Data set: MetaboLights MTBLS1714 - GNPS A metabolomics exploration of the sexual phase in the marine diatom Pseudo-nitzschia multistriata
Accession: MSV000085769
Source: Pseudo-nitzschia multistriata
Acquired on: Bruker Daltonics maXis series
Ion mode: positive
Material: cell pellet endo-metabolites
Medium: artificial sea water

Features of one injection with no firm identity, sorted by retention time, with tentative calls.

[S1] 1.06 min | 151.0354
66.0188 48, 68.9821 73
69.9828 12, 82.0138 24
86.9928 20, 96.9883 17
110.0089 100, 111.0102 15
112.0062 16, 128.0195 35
Probably not a sample metabolite as such: magnesium adduct ion, MgC5H7N2O2+.

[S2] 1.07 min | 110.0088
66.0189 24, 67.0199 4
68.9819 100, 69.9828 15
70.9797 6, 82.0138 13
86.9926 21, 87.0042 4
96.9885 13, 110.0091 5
Probably not a sample metabolite as such: magnesium adduct ion, MgC3H4NO2+.

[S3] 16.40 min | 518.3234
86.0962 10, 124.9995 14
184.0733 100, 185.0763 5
C26H49NO7P+; most likely C26H48NO7P as [M+H]+. No structure assigned. Class: Glycerophospholipids.
Annotated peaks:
  184.0733 C5H15NO4P+
  124.9995 C2H6O4P+
  86.0962 C5H12N+

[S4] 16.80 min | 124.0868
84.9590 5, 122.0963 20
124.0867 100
Ion formula probably C6H10N3+. This scan alone may not settle the call.

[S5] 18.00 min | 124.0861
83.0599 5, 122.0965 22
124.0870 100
Ion formula probably C6H10N3+.

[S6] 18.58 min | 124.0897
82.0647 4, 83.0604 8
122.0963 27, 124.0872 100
Ion formula probably C6H10N3+.

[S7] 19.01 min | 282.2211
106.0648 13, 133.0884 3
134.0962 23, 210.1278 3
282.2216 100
[M+H]+ of C20H27N, probably DBDPA, CC(C)(C)c1ccc(Nc2ccc(C(C)(C)C)cc2)cc1. Class: Benzene and substituted derivatives.
Annotated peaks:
  282.2216 C20H28N+ precursor
  210.1278 C15H16N+
  134.0962 C9H12N+
  106.0648 C7H8N+
Ranked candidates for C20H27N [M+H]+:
  DBDPA, CC(C)(C)c1ccc(Nc2ccc(C(C)(C)C)cc2)cc1 81%
  4-butyl-N-(4-tert-butylphenyl)aniline, CCCCc1ccc(Nc2ccc(C(C)(C)C)cc2)cc1 8%
  not listed 11%

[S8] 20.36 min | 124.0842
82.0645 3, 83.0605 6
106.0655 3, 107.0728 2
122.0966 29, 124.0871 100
No confident formula. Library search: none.

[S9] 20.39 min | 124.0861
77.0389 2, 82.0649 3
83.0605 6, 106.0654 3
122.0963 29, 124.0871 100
C6H10N3+; most likely C6H9N3 as [M+H]+. No structure assigned.

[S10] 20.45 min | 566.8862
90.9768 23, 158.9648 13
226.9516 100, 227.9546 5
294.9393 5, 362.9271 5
Reads as inorganic or metal-containing ion.

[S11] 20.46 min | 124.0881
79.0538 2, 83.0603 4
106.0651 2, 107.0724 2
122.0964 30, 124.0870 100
C6H10N3+; most likely C6H9N3 as [M+H]+. No structure assigned.

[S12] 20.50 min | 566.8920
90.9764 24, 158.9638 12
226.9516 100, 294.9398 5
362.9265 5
Reads as inorganic or metal-containing ion.

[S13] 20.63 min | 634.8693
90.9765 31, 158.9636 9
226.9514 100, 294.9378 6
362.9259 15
Reads as inorganic or metal-containing ion.

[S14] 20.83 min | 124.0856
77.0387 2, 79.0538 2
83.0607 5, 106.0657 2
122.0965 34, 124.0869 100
C6H10N3+; most likely C6H9N3 as [M+H]+. No structure assigned.

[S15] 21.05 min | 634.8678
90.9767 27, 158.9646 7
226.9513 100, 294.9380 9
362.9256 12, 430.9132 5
Reads as inorganic or metal-containing ion.
